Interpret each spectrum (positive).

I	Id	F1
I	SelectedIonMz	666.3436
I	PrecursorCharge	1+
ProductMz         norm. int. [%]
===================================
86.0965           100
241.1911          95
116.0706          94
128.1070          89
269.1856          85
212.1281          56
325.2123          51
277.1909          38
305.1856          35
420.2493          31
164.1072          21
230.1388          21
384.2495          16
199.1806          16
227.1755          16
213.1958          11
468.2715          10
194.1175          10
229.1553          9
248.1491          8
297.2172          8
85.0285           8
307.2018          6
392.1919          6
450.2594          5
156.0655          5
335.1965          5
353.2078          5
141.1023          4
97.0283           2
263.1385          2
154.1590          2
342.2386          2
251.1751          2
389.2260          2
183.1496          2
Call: Small ions: 116.0706 C5H10NO2+, 86.0965 C5H12N+, 85.0285 C4H5O2+. Possible markers: 86.0965 (leucine or isoleucine immonium). Ranked ion formulas (unconfirmed): C29H52N3O14+ (score 0.10, explains 100%). Observed at 2.8 min.

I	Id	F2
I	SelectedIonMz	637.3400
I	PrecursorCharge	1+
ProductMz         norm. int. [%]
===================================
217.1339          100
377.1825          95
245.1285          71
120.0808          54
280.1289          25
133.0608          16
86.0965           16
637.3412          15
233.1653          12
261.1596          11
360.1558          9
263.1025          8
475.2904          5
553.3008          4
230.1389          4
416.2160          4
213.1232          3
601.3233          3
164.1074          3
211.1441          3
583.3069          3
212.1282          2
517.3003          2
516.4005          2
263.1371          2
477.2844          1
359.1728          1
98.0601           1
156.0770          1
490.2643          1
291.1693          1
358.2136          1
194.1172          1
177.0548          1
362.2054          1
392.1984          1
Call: Small ions: 120.0808 C8H10N+, 86.0965 C5H12N+. Possible markers: 120.0808 (phenylalanine immonium), 86.0965 (leucine or isoleucine immonium). Observed at 2.8 min.

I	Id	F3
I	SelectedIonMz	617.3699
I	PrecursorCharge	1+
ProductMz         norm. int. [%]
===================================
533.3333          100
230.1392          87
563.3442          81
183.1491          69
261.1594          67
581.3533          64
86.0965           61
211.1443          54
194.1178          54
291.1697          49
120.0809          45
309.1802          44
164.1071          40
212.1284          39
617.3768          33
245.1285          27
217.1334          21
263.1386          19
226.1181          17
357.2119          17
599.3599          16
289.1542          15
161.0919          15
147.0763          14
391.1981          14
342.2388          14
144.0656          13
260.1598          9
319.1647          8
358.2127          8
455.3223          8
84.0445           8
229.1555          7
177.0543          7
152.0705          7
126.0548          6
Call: Mass differences fit H2O to 599.3599. Small ions: 161.0919 C6H13N2O3+, 147.0763 C5H11N2O3+, 144.0656 C6H10NO3+, 120.0809 C8H10N+, 86.0965 C5H12N+, 84.0445 C4H6NO+. Possible markers: 120.0809 (phenylalanine immonium), 86.0965 (leucine or isoleucine immonium). Observed at 2.8 min.

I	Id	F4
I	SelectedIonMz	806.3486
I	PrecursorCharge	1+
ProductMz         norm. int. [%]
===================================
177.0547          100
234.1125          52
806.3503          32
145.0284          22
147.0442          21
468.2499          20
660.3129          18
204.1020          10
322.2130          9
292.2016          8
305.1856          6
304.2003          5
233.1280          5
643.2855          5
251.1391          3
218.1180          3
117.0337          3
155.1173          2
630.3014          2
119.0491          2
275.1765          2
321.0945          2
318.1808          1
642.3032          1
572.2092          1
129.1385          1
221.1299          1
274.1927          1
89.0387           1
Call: Likely formula C42H51N3O13 ([M+H]+, ion C42H52N3O13+). This scan alone may not settle the call. (p = 0.82). Observed at 2.8 min.
Annotated peaks: 145.0284 = C9H5O2+ | 147.0442 = C9H7O2+ | 177.0547 = C10H9O3+ | 204.1020 = C12H14NO2+ | 233.1280 = C13H17N2O2+ | 234.1125 = C13H16NO3+ | 292.2016 = C16H26N3O2+ | 304.2003 = C17H26N3O2+ | 305.1856 = C17H25N2O3+ | 322.2130 = C17H28N3O3+ | 468.2499 = C26H34N3O5+ | 643.2855 = C33H43N2O11+ | 806.3503 = C42H52N3O13+ (precursor)

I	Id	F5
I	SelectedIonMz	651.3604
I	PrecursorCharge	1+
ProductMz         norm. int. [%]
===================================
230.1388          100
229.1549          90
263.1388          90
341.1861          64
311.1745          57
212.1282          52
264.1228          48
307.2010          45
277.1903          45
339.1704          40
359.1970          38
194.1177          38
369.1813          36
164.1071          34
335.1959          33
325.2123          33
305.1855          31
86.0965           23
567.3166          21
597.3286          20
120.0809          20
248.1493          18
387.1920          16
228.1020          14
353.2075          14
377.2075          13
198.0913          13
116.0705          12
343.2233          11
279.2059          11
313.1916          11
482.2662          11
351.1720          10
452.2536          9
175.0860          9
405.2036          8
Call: Likely formula C32H50N4O10 ([M+H]+, ion C32H51N4O10+). This scan alone may not settle the call. (p = 0.76). Observed at 2.9 min.
Annotated peaks: 86.0965 = C5H12N+ | 116.0705 = C5H10NO2+ | 120.0809 = C8H10N+ | 164.1071 = C10H14NO+ | 175.0860 = C10H11N2O+ | 194.1177 = C11H16NO2+ | 198.0913 = C13H12NO+ | 212.1282 = C11H18NO3+ | 228.1020 = C14H14NO2+ | 229.1549 = C11H21N2O3+ | 230.1388 = C11H20NO4+ | 248.1493 = C11H22NO5+ | 263.1388 = C14H19N2O3+ | 264.1228 = C14H18NO4+ | 277.1903 = C16H25N2O2+ | 279.2059 = C16H27N2O2+ | 305.1855 = C17H25N2O3+ | 307.2010 = C17H27N2O3+ | 311.1745 = C19H23N2O2+ | 313.1916 = C19H25N2O2+ | 325.2123 = C17H29N2O4+ | 335.1959 = C18H27N2O4+ | 339.1704 = C20H23N2O3+ | 341.1861 = C20H25N2O3+ | 343.2233 = C17H31N2O5+ | 351.1720 = C21H23N2O3+ | 353.2075 = C18H29N2O5+ | 359.1970 = C20H27N2O4+ | 369.1813 = C21H25N2O4+ | 377.2075 = C20H29N2O5+ | 387.1920 = C21H27N2O5+ | 405.2036 = C21H29N2O6+ | 482.2662 = C29H38O6+• | 597.3286 = C32H45N4O7+ loss of 3 H2O

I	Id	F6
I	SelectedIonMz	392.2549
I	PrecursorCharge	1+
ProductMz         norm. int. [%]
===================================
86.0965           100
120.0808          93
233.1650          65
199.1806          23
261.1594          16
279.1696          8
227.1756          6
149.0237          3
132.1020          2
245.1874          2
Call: Tentatively Leu-Ile-Phe, CCC(C)C(NC(=O)C(N)CC(C)C)C(=O)NC(Cc1ccccc1)C(=O)O or a related isomer (C21H33N3O4, [M+H]+). Likely class: Polypeptides. (p = 0.52). Observed at 2.9 min.
Ranked candidates for C21H33N3O4 [M+H]+: 0.14 Leu-Leu-Phe, CC(C)CC(N)C(=O)NC(CC(C)C)C(=O)NC(Cc1ccccc1)C(=O)O | 0.05 Ile-Leu-Phe, CCC(C)C(N)C(=O)NC(CC(C)C)C(=O)NC(Cc1ccccc1)C(=O)O | 0.04 Ile-Ile-Phe, CCC(C)C(N)C(=O)NC(C(=O)NC(Cc1ccccc1)C(=O)O)C(C)CC | 0.03 Leu-Ile-Phe, CCC(C)C(NC(=O)C(N)CC(C)C)C(=O)NC(Cc1ccccc1)C(=O)O | 0.74 other
Annotated peaks: 86.0965 = C5H12N+ | 120.0808 = C8H10N+ | 199.1806 = C11H23N2O+ | 227.1756 = C12H23N2O2+ | 233.1650 = C14H21N2O+ | 261.1594 = C15H21N2O2+ | 279.1696 = C15H23N2O3+

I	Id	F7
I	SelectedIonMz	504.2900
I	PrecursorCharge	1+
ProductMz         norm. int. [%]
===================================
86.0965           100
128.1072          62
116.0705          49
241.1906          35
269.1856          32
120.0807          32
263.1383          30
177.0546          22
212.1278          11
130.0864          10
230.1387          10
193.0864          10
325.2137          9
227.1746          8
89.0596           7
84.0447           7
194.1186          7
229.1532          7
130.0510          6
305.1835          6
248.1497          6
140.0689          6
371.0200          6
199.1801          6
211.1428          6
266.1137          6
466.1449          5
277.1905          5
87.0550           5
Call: Likely formula C23H41N3O9 ([M+H]+, ion C23H42N3O9+). (p = 0.77). Observed at 2.9 min.
Annotated peaks: 84.0447 = C4H6NO+ | 86.0965 = C5H12N+ | 87.0550 = C3H7N2O+ | 89.0596 = C4H9O2+ | 116.0705 = C5H10NO2+ | 120.0807 = C8H10N+ | 128.1072 = C7H14NO+ | 130.0864 = C6H12NO2+ | 177.0546 = C10H9O3+ | 193.0864 = C11H13O3+ | 194.1186 = C11H16NO2+ | 199.1801 = C11H23N2O+ | 212.1278 = C11H18NO3+ | 227.1746 = C12H23N2O2+ | 230.1387 = C11H20NO4+ | 241.1906 = C13H25N2O2+ | 248.1497 = C11H22NO5+ | 263.1383 = C14H19N2O3+ | 266.1137 = C12H16N3O4+ | 269.1856 = C14H25N2O3+ | 277.1905 = C16H25N2O2+ | 325.2137 = C17H29N2O4+

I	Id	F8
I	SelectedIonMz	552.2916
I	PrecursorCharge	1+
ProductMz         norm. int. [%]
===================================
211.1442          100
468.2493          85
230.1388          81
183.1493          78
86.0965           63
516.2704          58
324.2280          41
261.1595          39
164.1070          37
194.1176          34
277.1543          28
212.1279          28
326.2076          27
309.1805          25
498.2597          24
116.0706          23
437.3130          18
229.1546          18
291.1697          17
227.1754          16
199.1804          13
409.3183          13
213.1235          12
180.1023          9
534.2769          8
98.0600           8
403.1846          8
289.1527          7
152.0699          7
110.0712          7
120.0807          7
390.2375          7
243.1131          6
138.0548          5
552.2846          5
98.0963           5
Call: Tentative composition C27H42N3O9+. (p = 0.52). Observed at 2.9 min.
Annotated peaks: 86.0965 = C5H12N+ | 98.0600 = C5H8NO+ | 98.0963 = C6H12N+ | 110.0712 = C5H8N3+ | 116.0706 = C5H10NO2+ | 120.0807 = C8H10N+ | 138.0548 = C7H8NO2+ | 152.0699 = C8H10NO2+ | 164.1070 = C10H14NO+ | 180.1023 = C10H14NO2+ | 183.1493 = C10H19N2O+ | 194.1176 = C11H16NO2+ | 199.1804 = C11H23N2O+ | 211.1442 = C11H19N2O2+ | 212.1279 = C11H18NO3+ | 213.1235 = C10H17N2O3+ | 227.1754 = C12H23N2O2+ | 229.1546 = C11H21N2O3+ | 230.1388 = C11H20NO4+ | 243.1131 = C14H15N2O2+ | 261.1595 = C15H21N2O2+ | 277.1543 = C15H21N2O3+ | 291.1697 = C16H23N2O3+ | 309.1805 = C16H25N2O4+ | 324.2280 = C17H30N3O3+ | 326.2076 = C16H28N3O4+ | 390.2375 = C21H32N3O4+ | 403.1846 = C21H27N2O6+ | 468.2493 = C26H34N3O5+ loss of CH8O4 | 498.2597 = C27H36N3O6+ loss of 3 H2O | 516.2704 = C27H38N3O7+ loss of 2 H2O

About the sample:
Organism or sample type: Zea mays
Instrument: Q-Exactive
Preparation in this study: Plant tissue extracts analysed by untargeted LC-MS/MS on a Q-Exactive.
This injection: material: seed; treatment: uninoculated control; time: time point T4
Data set: Corn Time Laps II
MassIVE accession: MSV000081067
